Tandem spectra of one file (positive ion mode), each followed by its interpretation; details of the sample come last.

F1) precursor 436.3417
m/z=57.070, i=107, annotation=C4H9+
m/z=71.086, i=139, annotation=C5H11+
m/z=149.023, i=999, annotation=C8H5O3+
m/z=167.034, i=131, annotation=C8H7O4+
Identity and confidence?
C26H46NO4+; most likely C26H42O4 as [M+NH4]+. No structure assigned. Likely class: Benzene and substituted derivatives. Retention time: 1.8 min.
Chance of each structure for C26H42O4 [M+NH4]+: Dinonyl phthalate, CCCCCCCCCOC(=O)c1ccccc1C(=O)OCCCCCCCCC, p=0.11 | Octyl decyl phthalate, CCCCCCCCCCOC(=O)c1ccccc1C(=O)OCCCCCCCC, p=0.05 | 1-O-heptyl 2-O-undecyl benzene-1,2-dicarboxylate, CCCCCCCCCCCOC(=O)c1ccccc1C(=O)OCCCCCCC, p=0.04 | bis(2-ethylheptyl) benzene-1,2-dicarboxylate, CCCCCC(CC)COC(=O)c1ccccc1C(=O)OCC(CC)CCCCC, p=0.03 | other, p=0.77

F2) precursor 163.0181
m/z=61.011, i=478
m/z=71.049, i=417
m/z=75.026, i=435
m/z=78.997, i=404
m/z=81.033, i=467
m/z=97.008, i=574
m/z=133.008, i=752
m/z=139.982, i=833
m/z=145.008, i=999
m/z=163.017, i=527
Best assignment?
Tentative composition C12H3O+. May be an in-source fragment. Much of the strong signal is not assigned to this ion. Retention time: 1.8 min.

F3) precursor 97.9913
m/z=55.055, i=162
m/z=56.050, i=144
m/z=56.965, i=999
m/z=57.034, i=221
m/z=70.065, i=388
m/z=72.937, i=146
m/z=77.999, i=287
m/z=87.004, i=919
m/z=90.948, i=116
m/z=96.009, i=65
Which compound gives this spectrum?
Reads as magnesium adduct ion (MgC2H4NS+). Retention time: 1.8 min.

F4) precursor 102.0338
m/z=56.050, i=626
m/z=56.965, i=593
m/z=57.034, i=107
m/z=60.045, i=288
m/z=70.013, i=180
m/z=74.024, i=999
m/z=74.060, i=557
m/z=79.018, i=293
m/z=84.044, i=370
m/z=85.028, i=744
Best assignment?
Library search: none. No confident formula. Retention time: 1.8 min.

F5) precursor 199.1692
m/z=55.055, i=568, annotation=C4H7+
m/z=67.054, i=401, annotation=C5H7+
m/z=69.070, i=741, annotation=C5H9+
m/z=74.096, i=999
m/z=79.054, i=541, annotation=C6H7+
m/z=81.070, i=460, annotation=C6H9+
m/z=83.086, i=518, annotation=C6H11+
m/z=93.070, i=758, annotation=C7H9+
m/z=107.085, i=520, annotation=C8H11+
m/z=135.117, i=440, annotation=C10H15+
Identity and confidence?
C12H23O2+; most likely C12H22O2 as [M+H]+. No structure assigned. Retention time: 1.8 min.

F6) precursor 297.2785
m/z=55.055, i=591, annotation=C4H7+
m/z=57.070, i=596, annotation=C4H9+
m/z=69.070, i=999, annotation=C5H9+
m/z=81.070, i=658, annotation=C6H9+
m/z=83.085, i=666, annotation=C6H11+
m/z=95.085, i=601, annotation=C7H11+
m/z=97.101, i=519, annotation=C7H13+
m/z=135.117, i=513, annotation=C10H15+
m/z=247.242, i=844, annotation=C18H31+
m/z=265.252, i=725, annotation=C18H33O+
Identity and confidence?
A weak lead: FA 18:1 methyl ester, C19H36O2, [M+H]+. Retention time: 1.8 min.

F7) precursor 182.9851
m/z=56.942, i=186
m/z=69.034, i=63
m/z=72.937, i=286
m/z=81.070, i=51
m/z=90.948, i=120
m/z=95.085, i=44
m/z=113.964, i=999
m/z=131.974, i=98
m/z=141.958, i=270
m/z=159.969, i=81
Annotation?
Likely inorganic or metal-containing ion. Retention time: 1.8 min.

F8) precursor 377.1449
m/z=69.034, i=144, annotation=C4H5O+
m/z=70.065, i=82, annotation=C4H8N+
m/z=89.060, i=50, annotation=C4H9O2+
m/z=113.060, i=59, annotation=C6H9O2+
m/z=149.023, i=52, annotation=C8H5O3+
m/z=172.087, i=233, annotation=C10H10N3+
m/z=198.067, i=56, annotation=C11H8N3O+
m/z=216.075, i=97
m/z=243.088, i=681, annotation=C12H11N4O2+
m/z=377.145, i=999, annotation=C17H21N4O6+ (precursor)
Identity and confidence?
Likely Riboflavin, Cc1cc2nc3c(=O)[nH]c(=O)nc-3n(CC(O)C(O)C(O)CO)c2cc1C (C17H20N4O6, [M+H]+). Retention time: 1.8 min.
Chance of each structure for C17H20N4O6 [M+H]+: Riboflavin, Cc1cc2nc3c(=O)[nH]c(=O)nc-3n(CC(O)C(O)C(O)CO)c2cc1C, p=0.87 | other, p=0.13

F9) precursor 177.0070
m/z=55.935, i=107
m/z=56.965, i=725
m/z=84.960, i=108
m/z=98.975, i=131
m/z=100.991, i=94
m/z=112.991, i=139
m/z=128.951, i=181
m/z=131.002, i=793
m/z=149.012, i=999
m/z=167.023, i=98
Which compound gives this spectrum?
Likely inorganic or metal-containing ion. Retention time: 1.9 min.

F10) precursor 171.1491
m/z=55.055, i=297, annotation=C4H7+
m/z=69.070, i=126, annotation=C5H9+
m/z=72.044, i=879, annotation=C3H6NO+
m/z=79.054, i=83, annotation=C6H7+
m/z=83.085, i=273, annotation=C6H11+
m/z=89.071, i=840, annotation=C3H9N2O+
m/z=116.966, i=87
m/z=125.096, i=103, annotation=C8H13O+
m/z=142.982, i=87
m/z=171.149, i=999, annotation=C9H19N2O+ (precursor)
Which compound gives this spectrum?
C9H19N2O+; most likely C9H18N2O as [M+H]+. No structure assigned. Retention time: 1.9 min.
Chance of each structure for C9H18N2O [M+H]+: 3-Cyclohexyl-1,1-dimethylurea, CN(C)C(=O)NC1CCCCC1, p=0.31 | other, p=0.69

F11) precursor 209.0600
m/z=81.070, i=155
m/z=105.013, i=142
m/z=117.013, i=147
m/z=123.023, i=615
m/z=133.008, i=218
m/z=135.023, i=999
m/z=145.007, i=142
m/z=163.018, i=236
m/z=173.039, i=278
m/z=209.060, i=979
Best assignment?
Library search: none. Candidate ion formulas, none certain: C14H9O2+ (66% of fragment height). Precursor loses 2 H2O to 173.039, C2H6O to 163.018. Retention time: 1.9 min.

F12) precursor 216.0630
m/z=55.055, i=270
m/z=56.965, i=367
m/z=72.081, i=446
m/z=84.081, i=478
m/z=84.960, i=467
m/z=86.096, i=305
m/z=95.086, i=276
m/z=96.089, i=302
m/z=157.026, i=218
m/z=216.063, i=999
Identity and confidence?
The ion is C10H11NNaO3+. Another ion of the same compound would help confirm this. Retention time: 1.9 min.

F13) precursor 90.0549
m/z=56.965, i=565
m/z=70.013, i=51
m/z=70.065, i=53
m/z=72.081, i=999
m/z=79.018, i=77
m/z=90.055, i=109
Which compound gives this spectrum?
The ion is C3H8NO2+. Much of the strong signal is not assigned to this ion. Retention time: 2.0 min.

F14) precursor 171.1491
m/z=55.055, i=265, annotation=C4H7+
m/z=69.070, i=97, annotation=C5H9+
m/z=72.044, i=860, annotation=C3H6NO+
m/z=83.085, i=239, annotation=C6H11+
m/z=88.953, i=86
m/z=89.071, i=805, annotation=C3H9N2O+
m/z=97.065, i=80, annotation=C6H9O+
m/z=125.096, i=91, annotation=C8H13O+
m/z=151.057, i=74
m/z=171.149, i=999, annotation=C9H19N2O+ (precursor)
Best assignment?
C9H19N2O+; most likely C9H18N2O as [M+H]+. No structure assigned. Retention time: 2.0 min.
Chance of each structure for C9H18N2O [M+H]+: 3-Cyclohexyl-1,1-dimethylurea, CN(C)C(=O)NC1CCCCC1, p=0.31 | other, p=0.69

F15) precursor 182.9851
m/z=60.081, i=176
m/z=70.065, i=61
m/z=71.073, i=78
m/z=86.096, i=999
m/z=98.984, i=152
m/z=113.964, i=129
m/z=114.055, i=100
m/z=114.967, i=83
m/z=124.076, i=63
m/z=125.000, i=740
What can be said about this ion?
Reads as iron adduct ion (FeC5H7N2O2+). This scan alone may not settle the call. Retention time: 2.0 min.

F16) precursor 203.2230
m/z=58.065, i=109, annotation=C3H8N+
m/z=72.081, i=57, annotation=C4H10N+
m/z=84.081, i=247, annotation=C5H10N+
m/z=112.112, i=999
m/z=129.138, i=822, annotation=C7H17N2+
m/z=203.223, i=181, annotation=C10H27N4+ (precursor)
Annotation?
The ion is C10H27N4+. Likely class: Organonitrogen compounds. Retention time: 2.1 min.

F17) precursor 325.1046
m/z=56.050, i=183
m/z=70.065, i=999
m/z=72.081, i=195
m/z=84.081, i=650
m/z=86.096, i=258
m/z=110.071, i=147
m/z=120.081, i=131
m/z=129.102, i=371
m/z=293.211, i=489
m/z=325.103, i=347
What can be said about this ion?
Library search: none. No confident formula. Low-mass fragments fit 129.102 C6H13N2O+, 120.081 C8H10N+, 110.071 C5H8N3+, 86.096 C5H12N+, 84.081 C5H10N+, 72.081 C4H10N+, 70.065 C4H8N+, 56.050 C3H6N+. Retention time: 2.2 min.

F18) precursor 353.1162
m/z=59.061, i=160, annotation=C2H7N2+
m/z=70.065, i=164, annotation=C4H8N+
m/z=87.026, i=154, annotation=C4H7S+
m/z=91.054, i=421, annotation=C7H7+
m/z=100.039, i=252, annotation=C4H6NO2+
m/z=114.037, i=384, annotation=C5H8NS+
m/z=128.053, i=999, annotation=C6H10NS+
m/z=160.043, i=935, annotation=C6H10NO2S+
m/z=174.058, i=755, annotation=C7H12NO2S+
m/z=309.126, i=660, annotation=C15H21N2O3S+
Identity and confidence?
[M+H]+ of C16H20N2O5S; best candidate, uncertain: Benzylpenicilloic acid, CC1(C)SC(C(NC(=O)Cc2ccccc2)C(=O)O)NC1C(=O)O. Retention time: 2.2 min.
Chance of each structure for C16H20N2O5S [M+H]+: Benzylpenicilloic acid, CC1(C)SC(C(NC(=O)Cc2ccccc2)C(=O)O)NC1C(=O)O, p=0.70 | CC1(C)C(C(=O)O)N2C(=O)C(NC(=O)Cc3ccccc3)C2[SH]1O, p=0.07 | other, p=0.23

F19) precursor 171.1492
m/z=55.055, i=255, annotation=C4H7+
m/z=72.044, i=821, annotation=C3H6NO+
m/z=79.054, i=71, annotation=C6H7+
m/z=83.085, i=232, annotation=C6H11+
m/z=84.044, i=250, annotation=C4H6NO+
m/z=89.071, i=734, annotation=C3H9N2O+
m/z=107.086, i=72, annotation=C8H11+
m/z=125.096, i=93, annotation=C8H13O+
m/z=130.050, i=170
m/z=171.149, i=999, annotation=C9H19N2O+ (precursor)
What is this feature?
C9H19N2O+; most likely C9H18N2O as [M+H]+. No structure assigned. Retention time: 2.3 min.
Chance of each structure for C9H18N2O [M+H]+: 3-Cyclohexyl-1,1-dimethylurea, CN(C)C(=O)NC1CCCCC1, p=0.14 | other, p=0.86

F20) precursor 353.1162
m/z=59.061, i=152, annotation=C2H7N2+
m/z=87.026, i=140, annotation=C4H7S+
m/z=91.054, i=372, annotation=C7H7+
m/z=100.039, i=233, annotation=C4H6NO2+
m/z=114.037, i=381, annotation=C5H8NS+
m/z=128.053, i=999, annotation=C6H10NS+
m/z=136.076, i=133, annotation=C8H10NO+
m/z=160.043, i=913, annotation=C6H10NO2S+
m/z=174.058, i=706, annotation=C7H12NO2S+
m/z=309.126, i=677, annotation=C15H21N2O3S+
What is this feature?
[M+H]+ of C16H20N2O5S; best candidate, uncertain: Benzylpenicilloic acid, CC1(C)SC(C(NC(=O)Cc2ccccc2)C(=O)O)NC1C(=O)O. Retention time: 2.4 min.
Chance of each structure for C16H20N2O5S [M+H]+: Benzylpenicilloic acid, CC1(C)SC(C(NC(=O)Cc2ccccc2)C(=O)O)NC1C(=O)O, p=0.70 | CC1(C)C(C(=O)O)N2C(=O)C(NC(=O)Cc3ccccc3)C2[SH]1O, p=0.07 | other, p=0.23

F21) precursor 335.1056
m/z=87.026, i=227, annotation=C4H7S+
m/z=91.054, i=204, annotation=C7H7+
m/z=114.037, i=114, annotation=C5H8NS+
m/z=128.053, i=146, annotation=C6H10NS+
m/z=160.043, i=180, annotation=C6H10NO2S+
m/z=176.071, i=162, annotation=C10H10NO2+
m/z=203.081, i=768, annotation=C11H11N2O2+
m/z=217.064, i=211, annotation=C8H13N2O3S+
m/z=289.100, i=162, annotation=C15H17N2O2S+
m/z=335.106, i=999, annotation=C16H19N2O4S+ (precursor)
Which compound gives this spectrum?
Likely Penicillin G, CC1(C)SC2C(NC(=O)Cc3ccccc3)C(=O)N2C1C(=O)O or a close isomer (C16H18N2O4S, [M+H]+). Retention time: 2.4 min.
Chance of each structure for C16H18N2O4S [M+H]+: Penicillin G, CC1(C)SC2C(NC(=O)Cc3ccccc3)C(=O)N2C1C(=O)O, p=0.33 | benzylpenicillenic acid, CC(C)(S)C(NC=C1N=C(Cc2ccccc2)OC1=O)C(=O)O, p=0.21 | benzylpenillic acid, CC1(C)SC2C(C(=O)O)N=C(Cc3ccccc3)N2C1C(=O)O, p=0.10 | CC1(C)SC(C2N=C(Cc3ccccc3)OC2=O)NC1C(=O)O, p=0.06 | other, p=0.30

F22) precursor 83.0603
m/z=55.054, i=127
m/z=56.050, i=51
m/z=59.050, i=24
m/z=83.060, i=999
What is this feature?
C4H7N2+; most likely C4H6N2 as [M+H]+. No structure assigned. Retention time: 2.5 min.

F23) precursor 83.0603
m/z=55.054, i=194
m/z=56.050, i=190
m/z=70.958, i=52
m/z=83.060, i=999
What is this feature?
C4H7N2+; most likely C4H6N2 as [M+H]+. No structure assigned. Retention time: 3.0 min.

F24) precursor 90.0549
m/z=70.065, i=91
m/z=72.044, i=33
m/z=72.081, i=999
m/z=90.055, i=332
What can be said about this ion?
The ion is C3H8NO2+. May be an in-source fragment. Much of the strong signal is not assigned to this ion. Retention time: 3.1 min.

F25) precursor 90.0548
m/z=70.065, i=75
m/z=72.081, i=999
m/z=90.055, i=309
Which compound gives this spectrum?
The ion is C3H8NO2+. Much of the strong signal is not assigned to this ion. Retention time: 3.2 min.

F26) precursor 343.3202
m/z=55.055, i=661, annotation=C4H7+
m/z=57.034, i=610, annotation=C3H5O+
m/z=57.070, i=522, annotation=C4H9+
m/z=69.070, i=999, annotation=C5H9+
m/z=71.086, i=255, annotation=C5H11+
m/z=75.044, i=460, annotation=C3H7O2+
m/z=83.085, i=761, annotation=C6H11+
m/z=93.055, i=296, annotation=C3H9O3+
m/z=97.101, i=929, annotation=C7H13+
m/z=111.117, i=409, annotation=C8H15+
What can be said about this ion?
Probably MG O-18:1, C21H42O3, as [M+H]+. Retention time: 3.3 min.

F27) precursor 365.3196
m/z=69.070, i=163, annotation=C5H9+
m/z=81.070, i=274, annotation=C6H9+
m/z=95.085, i=261, annotation=C7H11+
m/z=109.101, i=172, annotation=C8H13+
m/z=147.117, i=171, annotation=C11H15+
m/z=157.101, i=164, annotation=C12H13+
m/z=159.117, i=255, annotation=C12H15+
m/z=161.132, i=170, annotation=C12H17+
m/z=255.210, i=143, annotation=C19H27+
m/z=365.320, i=999, annotation=C27H41+ (precursor)
Identity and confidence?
C27H41+; most likely C27H44O2 as [M+H-2H2O]+. No structure assigned. This scan alone may not settle the call. Retention time: 3.3 min.

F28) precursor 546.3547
m/z=60.081, i=85, annotation=C3H10N+
m/z=71.073, i=40
m/z=86.096, i=379, annotation=C5H12N+
m/z=98.984, i=30
m/z=104.107, i=305, annotation=C5H14NO+
m/z=125.000, i=229, annotation=C2H6O4P+
m/z=184.073, i=999, annotation=C5H15NO4P+
m/z=546.353, i=104, annotation=C28H53NO7P+ (precursor)
What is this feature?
A weak lead: LPC 20:3, C28H52NO7P, [M+H]+. Retention time: 3.4 min.

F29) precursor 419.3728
m/z=57.034, i=999, annotation=C3H5O+
m/z=57.070, i=841, annotation=C4H9+
m/z=59.049, i=207, annotation=C3H7O+
m/z=71.086, i=647, annotation=C5H11+
m/z=75.044, i=899, annotation=C3H7O2+
m/z=85.101, i=392, annotation=C6H13+
m/z=131.070, i=244, annotation=C6H11O3+
m/z=149.023, i=217
m/z=149.081, i=217, annotation=C6H13O4+
m/z=153.055, i=268
Annotation?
[M+H]+ of C24H50O5; a weak lead is 3-(2-hydroxy-3-octadecoxypropoxy)propane-1,2-diol, CCCCCCCCCCCCCCCCCCOCC(O)COCC(O)CO or something close to it. Retention time: 3.5 min.
Chance of each structure for C24H50O5 [M+H]+: 3-(2-hydroxy-3-octadecoxypropoxy)propane-1,2-diol, CCCCCCCCCCCCCCCCCCOCC(O)COCC(O)CO, p=0.30 | CC(C)CCCCCCCCCCCCCCCOCC(O)COCC(O)CO, p=0.23 | CCCCCCC(C)CCCCCCCCCCOCC(O)COCC(O)CO, p=0.05 | other, p=0.42

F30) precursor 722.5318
m/z=60.081, i=69, annotation=C3H10N+
m/z=71.073, i=42
m/z=86.096, i=340, annotation=C5H12N+
m/z=98.984, i=35
m/z=125.000, i=230, annotation=C2H6O4P+
m/z=184.073, i=999, annotation=C5H15NO4P+
What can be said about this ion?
A weak lead: PC 30:0;O, C38H76NO9P, [M+H]+. Retention time: 3.5 min.

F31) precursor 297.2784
m/z=55.055, i=596, annotation=C4H7+
m/z=57.070, i=592, annotation=C4H9+
m/z=69.070, i=999, annotation=C5H9+
m/z=81.070, i=653, annotation=C6H9+
m/z=83.085, i=698, annotation=C6H11+
m/z=95.085, i=677, annotation=C7H11+
m/z=97.101, i=559, annotation=C7H13+
m/z=135.117, i=533, annotation=C10H15+
m/z=247.242, i=880, annotation=C18H31+
m/z=265.253, i=729, annotation=C18H33O+
Annotation?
A weak lead: FA 18:1 methyl ester, C19H36O2, [M+H]+. Retention time: 3.6 min.

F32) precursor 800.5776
m/z=60.081, i=64, annotation=C3H10N+
m/z=71.073, i=42
m/z=86.096, i=330, annotation=C5H12N+
m/z=98.984, i=42, annotation=H4O4P+
m/z=125.000, i=240, annotation=C2H6O4P+
m/z=184.073, i=999, annotation=C5H15NO4P+
Identity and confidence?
Tentative composition C44H83NO9P+. Likely class: Glycerophospholipids. Retention time: 3.6 min.

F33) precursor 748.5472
m/z=60.081, i=64, annotation=C3H10N+
m/z=71.073, i=42
m/z=86.096, i=346, annotation=C5H12N+
m/z=98.984, i=40
m/z=104.107, i=32
m/z=125.000, i=224, annotation=C2H6O4P+
m/z=184.073, i=999, annotation=C5H15NO4P+
Best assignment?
Probably PC 32:1;O, C40H78NO9P, as [M+H]+. Retention time: 3.7 min.

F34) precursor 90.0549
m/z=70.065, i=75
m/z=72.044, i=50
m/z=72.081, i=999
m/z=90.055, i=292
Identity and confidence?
The ion is C3H8NO2+. Much of the strong signal is not assigned to this ion. Retention time: 3.8 min.

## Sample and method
Source: Mus musculus
Instrument: Q Exactive
Preparation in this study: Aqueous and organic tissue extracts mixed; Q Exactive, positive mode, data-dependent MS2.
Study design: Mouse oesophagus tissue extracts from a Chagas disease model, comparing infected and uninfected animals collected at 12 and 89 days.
Extract: aqueous and organic extracts mixed
Material: oesophagus tissue
Method: Q Exactive, positive mode, ddMS2
Data set: Mice GIMap Oesophagus Positive
